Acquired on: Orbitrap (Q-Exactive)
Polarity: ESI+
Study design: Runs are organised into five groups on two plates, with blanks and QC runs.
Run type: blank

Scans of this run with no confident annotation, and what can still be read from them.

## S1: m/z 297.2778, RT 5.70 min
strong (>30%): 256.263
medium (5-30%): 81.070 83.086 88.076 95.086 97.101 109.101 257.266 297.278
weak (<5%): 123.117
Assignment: C19H37O2+; most likely C19H36O2 as [M+H]+. No structure assigned. Much of the strong signal is not assigned to this ion.

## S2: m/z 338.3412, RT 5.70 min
strong (>30%): 81.070 [C6H9+] 83.086 [C6H11+] 95.087 97.101 [C7H13+] 109.103 111.117 [C8H15+] 321.320 338.341 [C22H44NO+ (precursor)]
medium (5-30%): 135.117 [C10H15+] 149.133 [C11H17+]
Assignment: Composition C22H44NO+; not identified further. A better scan would help confirm this.

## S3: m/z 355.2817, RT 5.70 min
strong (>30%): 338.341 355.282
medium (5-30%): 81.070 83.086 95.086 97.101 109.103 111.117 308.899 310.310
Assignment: Best ion formula, uncertain: C19H40NaO4+. A better scan would help confirm this.

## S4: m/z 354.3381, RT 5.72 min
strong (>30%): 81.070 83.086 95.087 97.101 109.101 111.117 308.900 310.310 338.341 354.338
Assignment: By mass alone: 111.117 C8H15+, 109.101 C8H13+, 97.101 C7H13+, 83.086 C6H11+, 81.070 C6H9+.

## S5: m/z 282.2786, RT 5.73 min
strong (>30%): 81.070 [C6H9+] 83.086 [C6H11+] 95.086 [C7H11+] 97.101 [C7H13+] 121.101 [C9H13+] 135.117 [C10H15+] 247.242 265.252 282.278 [C18H36NO+ (precursor)]
medium (5-30%): 109.101 [C8H13+]
Assignment: A weak lead: FA 18:1 amide, C18H35NO, [M+H]+.

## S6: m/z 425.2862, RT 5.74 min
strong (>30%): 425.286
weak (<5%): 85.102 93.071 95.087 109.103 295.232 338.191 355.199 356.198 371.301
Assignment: Composition C22H42NaO6+; not identified further. A better scan would help confirm this.

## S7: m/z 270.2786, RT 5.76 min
strong (>30%): 270.279 [C17H36NO+ (precursor)]
medium (5-30%): 158.154 [C9H20NO+]
weak (<5%): 81.071 95.086 [C7H11+] 102.092 [C5H12NO+] 109.103 111.082 [C7H11O+] 116.107 [C6H14NO+] 228.151 253.195
Assignment: C17H36NO+; most likely C17H35NO as [M+H]+. No structure assigned.
Possible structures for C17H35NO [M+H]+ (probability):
  27% N-octylnonanamide, CCCCCCCCNC(=O)CCCCCCCC
  4% 7-methyl-N-octyloctanamide, CCCCCCCCNC(=O)CCCCCC(C)C
  69% something else

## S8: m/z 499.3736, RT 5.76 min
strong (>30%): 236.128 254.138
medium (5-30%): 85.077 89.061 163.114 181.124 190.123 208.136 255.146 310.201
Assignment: Best ion formula, uncertain: C27H51N2O6+.
